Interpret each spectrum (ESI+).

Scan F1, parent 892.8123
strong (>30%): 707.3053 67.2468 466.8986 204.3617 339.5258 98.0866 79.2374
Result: Tentative composition C56H108NO6+. The selected precursor is its M+2 isotope peak. The spectrum may be mixed. RT = 16.4 min CE 40.

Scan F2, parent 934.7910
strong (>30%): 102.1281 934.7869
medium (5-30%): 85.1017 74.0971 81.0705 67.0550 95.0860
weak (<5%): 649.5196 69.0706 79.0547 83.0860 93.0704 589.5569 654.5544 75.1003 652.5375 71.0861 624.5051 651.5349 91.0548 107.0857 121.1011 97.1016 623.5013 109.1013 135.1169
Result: Tentative composition C59H106NaO6+. The selected precursor is its M+1 isotope peak. The spectrum may be mixed. RT = 16.4 min CE 40.

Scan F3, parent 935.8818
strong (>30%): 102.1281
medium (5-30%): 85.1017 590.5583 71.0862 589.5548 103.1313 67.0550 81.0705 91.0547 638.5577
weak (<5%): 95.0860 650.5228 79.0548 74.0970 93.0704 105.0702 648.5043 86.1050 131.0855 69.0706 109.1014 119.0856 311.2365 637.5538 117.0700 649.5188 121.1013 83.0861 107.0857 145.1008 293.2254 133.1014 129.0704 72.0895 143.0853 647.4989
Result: Low-mass fragments fit 102.1281 C6H16N+, 91.0547 C7H7+, 85.1017 C6H13+, 81.0705 C6H9+, 71.0862 C5H11+, 67.0550 C5H7+. No formula scored well. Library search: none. The spectrum may be mixed. RT = 16.3 min CE 40.

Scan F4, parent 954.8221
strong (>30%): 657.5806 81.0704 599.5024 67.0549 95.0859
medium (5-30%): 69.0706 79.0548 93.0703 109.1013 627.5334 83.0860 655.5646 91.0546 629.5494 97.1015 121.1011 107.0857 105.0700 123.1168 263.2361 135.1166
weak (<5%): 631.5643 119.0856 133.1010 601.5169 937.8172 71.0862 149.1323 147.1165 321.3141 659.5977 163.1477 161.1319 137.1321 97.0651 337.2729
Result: Low-mass fragments fit 135.1166 C10H15+, 123.1168 C9H15+, 121.1011 C9H13+, 109.1013 C8H13+, 107.0857 C8H11+, 105.0700 C8H9+, 97.1015 C7H13+, 95.0859 C7H11+, 93.0703 C7H9+, 91.0546 C7H7+, 83.0860 C6H11+, 81.0704 C6H9+, 79.0548 C6H7+, 69.0706 C5H9+, 67.0549 C5H7+. No formula scored well. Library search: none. The spectrum may be mixed. RT = 16.4 min CE 40.

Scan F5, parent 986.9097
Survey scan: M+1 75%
strong (>30%): 102.1280
medium (5-30%): 85.1017 [C6H13+]
weak (<5%): 74.0971
Result: Tentative composition C63H120NO6+. Likely class: Glycerolipids. (p = 0.88). RT = 16.4 min CE 40.

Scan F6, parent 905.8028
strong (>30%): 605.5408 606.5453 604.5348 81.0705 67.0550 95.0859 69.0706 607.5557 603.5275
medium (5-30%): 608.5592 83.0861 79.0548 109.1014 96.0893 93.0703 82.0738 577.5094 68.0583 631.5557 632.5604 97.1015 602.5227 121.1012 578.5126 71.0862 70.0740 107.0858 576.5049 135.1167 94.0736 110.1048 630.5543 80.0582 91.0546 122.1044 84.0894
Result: Low-mass fragments fit 135.1167 C10H15+, 121.1012 C9H13+, 109.1014 C8H13+, 107.0858 C8H11+, 97.1015 C7H13+, 95.0859 C7H11+, 93.0703 C7H9+, 91.0546 C7H7+, 83.0861 C6H11+, 81.0705 C6H9+, 79.0548 C6H7+, 71.0862 C5H11+, 69.0706 C5H9+, 67.0550 C5H7+. No formula scored well. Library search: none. The spectrum may be mixed. RT = 16.4 min CE 40.

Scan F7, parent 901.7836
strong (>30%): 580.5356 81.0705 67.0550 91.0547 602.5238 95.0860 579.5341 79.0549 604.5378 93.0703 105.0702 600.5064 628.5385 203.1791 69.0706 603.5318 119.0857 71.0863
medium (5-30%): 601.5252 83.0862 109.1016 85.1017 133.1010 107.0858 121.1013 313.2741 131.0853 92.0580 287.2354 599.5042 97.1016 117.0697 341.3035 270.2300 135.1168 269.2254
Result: Low-mass fragments fit 135.1168 C10H15+, 133.1010 C10H13+, 131.0853 C10H11+, 121.1013 C9H13+, 119.0857 C9H11+, 117.0697 C9H9+, 109.1016 C8H13+, 107.0858 C8H11+, 105.0702 C8H9+, 97.1016 C7H13+, 95.0860 C7H11+, 93.0703 C7H9+, 91.0547 C7H7+, 85.1017 C6H13+, 83.0862 C6H11+, 81.0705 C6H9+, 79.0549 C6H7+, 71.0863 C5H11+, 69.0706 C5H9+, 67.0550 C5H7+. Possible markers: 91.0547 (benzyl or tropylium). No formula scored well. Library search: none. The spectrum may be mixed. RT = 16.4 min CE 40.

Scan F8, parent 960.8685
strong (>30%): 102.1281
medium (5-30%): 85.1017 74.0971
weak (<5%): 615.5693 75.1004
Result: Low-mass fragments fit 102.1281 C6H16N+, 85.1017 C6H13+, 74.0971 C4H12N+. No formula scored well. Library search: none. The spectrum may be mixed. RT = 16.4 min CE 40.

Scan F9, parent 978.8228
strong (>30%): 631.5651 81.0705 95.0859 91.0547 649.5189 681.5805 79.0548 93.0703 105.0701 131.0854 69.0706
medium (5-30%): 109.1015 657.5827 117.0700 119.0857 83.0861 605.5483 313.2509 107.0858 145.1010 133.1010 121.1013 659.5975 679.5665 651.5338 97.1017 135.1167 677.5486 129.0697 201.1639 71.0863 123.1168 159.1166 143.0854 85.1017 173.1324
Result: Low-mass fragments fit 173.1324 C13H17+, 159.1166 C12H15+, 145.1010 C11H13+, 143.0854 C11H11+, 135.1167 C10H15+, 133.1010 C10H13+, 131.0854 C10H11+, 129.0697 C10H9+, 123.1168 C9H15+, 121.1013 C9H13+, 119.0857 C9H11+, 117.0700 C9H9+, 109.1015 C8H13+, 107.0858 C8H11+, 105.0701 C8H9+, 97.1017 C7H13+, 95.0859 C7H11+, 93.0703 C7H9+, 91.0547 C7H7+, 85.1017 C6H13+, 83.0861 C6H11+, 81.0705 C6H9+, 79.0548 C6H7+, 71.0863 C5H11+, 69.0706 C5H9+. Possible markers: 91.0547 (benzyl or tropylium). No formula scored well. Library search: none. The spectrum may be mixed. RT = 16.3 min CE 40.

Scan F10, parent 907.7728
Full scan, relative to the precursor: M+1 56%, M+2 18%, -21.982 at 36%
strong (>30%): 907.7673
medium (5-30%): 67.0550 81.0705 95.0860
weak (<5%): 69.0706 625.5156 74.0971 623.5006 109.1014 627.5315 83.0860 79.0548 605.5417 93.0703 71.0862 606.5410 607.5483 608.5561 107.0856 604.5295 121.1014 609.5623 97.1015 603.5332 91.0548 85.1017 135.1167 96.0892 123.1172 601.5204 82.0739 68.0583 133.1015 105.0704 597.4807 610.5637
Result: Low-mass fragments fit 135.1167 C10H15+, 133.1015 C10H13+, 123.1172 C9H15+, 121.1014 C9H13+, 109.1014 C8H13+, 107.0856 C8H11+, 105.0704 C8H9+, 97.1015 C7H13+, 95.0860 C7H11+, 93.0703 C7H9+, 91.0548 C7H7+, 85.1017 C6H13+, 83.0860 C6H11+, 81.0705 C6H9+, 79.0548 C6H7+, 74.0971 C4H12N+, 71.0862 C5H11+, 69.0706 C5H9+, 67.0550 C5H7+. Possible markers: 91.0548 (benzyl or tropylium). No formula scored well. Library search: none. RT = 16.4 min CE 40.

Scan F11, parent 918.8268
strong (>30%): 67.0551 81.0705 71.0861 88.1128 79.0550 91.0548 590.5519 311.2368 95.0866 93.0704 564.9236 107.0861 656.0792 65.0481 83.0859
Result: Tentative composition C58H110NO6+. The selected precursor is its M+2 isotope peak. (p = 0.55) The spectrum may be mixed. RT = 16.4 min CE 40.

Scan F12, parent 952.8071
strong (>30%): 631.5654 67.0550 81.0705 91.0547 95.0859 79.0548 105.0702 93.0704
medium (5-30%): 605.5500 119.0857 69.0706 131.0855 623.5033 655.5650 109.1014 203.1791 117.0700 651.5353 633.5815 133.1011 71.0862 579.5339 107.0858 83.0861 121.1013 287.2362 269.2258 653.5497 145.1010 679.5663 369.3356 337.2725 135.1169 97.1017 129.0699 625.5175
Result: Low-mass fragments fit 145.1010 C11H13+, 135.1169 C10H15+, 133.1011 C10H13+, 131.0855 C10H11+, 129.0699 C10H9+, 121.1013 C9H13+, 119.0857 C9H11+, 117.0700 C9H9+, 109.1014 C8H13+, 107.0858 C8H11+, 105.0702 C8H9+, 97.1017 C7H13+, 95.0859 C7H11+, 93.0704 C7H9+, 91.0547 C7H7+, 83.0861 C6H11+, 81.0705 C6H9+, 79.0548 C6H7+, 71.0862 C5H11+, 69.0706 C5H9+, 67.0550 C5H7+. Possible markers: 91.0547 (benzyl or tropylium). No formula scored well. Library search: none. The spectrum may be mixed. RT = 16.4 min CE 40.

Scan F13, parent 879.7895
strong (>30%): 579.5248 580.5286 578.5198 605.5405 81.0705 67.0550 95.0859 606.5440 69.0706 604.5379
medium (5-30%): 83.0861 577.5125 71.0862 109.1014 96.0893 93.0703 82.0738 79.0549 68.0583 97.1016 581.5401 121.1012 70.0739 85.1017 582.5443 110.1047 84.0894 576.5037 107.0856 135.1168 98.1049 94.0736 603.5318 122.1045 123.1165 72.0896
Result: Low-mass fragments fit 135.1168 C10H15+, 123.1165 C9H15+, 121.1012 C9H13+, 109.1014 C8H13+, 107.0856 C8H11+, 97.1016 C7H13+, 95.0859 C7H11+, 93.0703 C7H9+, 85.1017 C6H13+, 83.0861 C6H11+, 81.0705 C6H9+, 79.0549 C6H7+, 71.0862 C5H11+, 69.0706 C5H9+, 67.0550 C5H7+. No formula scored well. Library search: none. The spectrum may be mixed. RT = 16.4 min CE 40.

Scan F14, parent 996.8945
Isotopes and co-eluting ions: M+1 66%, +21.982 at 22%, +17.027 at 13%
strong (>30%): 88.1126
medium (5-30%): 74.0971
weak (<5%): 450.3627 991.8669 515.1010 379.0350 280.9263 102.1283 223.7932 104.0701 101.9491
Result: Tentative composition C64H118NO6+. Likely class: Glycerolipids. (p = 0.87). RT = 16.3 min CE 40.

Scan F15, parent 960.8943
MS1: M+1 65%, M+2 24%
strong (>30%): 102.1280
medium (5-30%): 85.1017 [C6H13+] 74.0971
Result: Tentative composition C61H118NO6+. (p = 0.59). RT = 16.4 min CE 40.

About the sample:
Species: Mus musculus
Mass spectrometer: Thermo Q Exactive Plus Orbitrap
This injection: time: 3 days post-surgery; genotype: Fgf21 floxed control (wild type); method: positive ion mode, reversed phase C18; material: heart; treatment: sham surgery (control); sample source: Heart
Study: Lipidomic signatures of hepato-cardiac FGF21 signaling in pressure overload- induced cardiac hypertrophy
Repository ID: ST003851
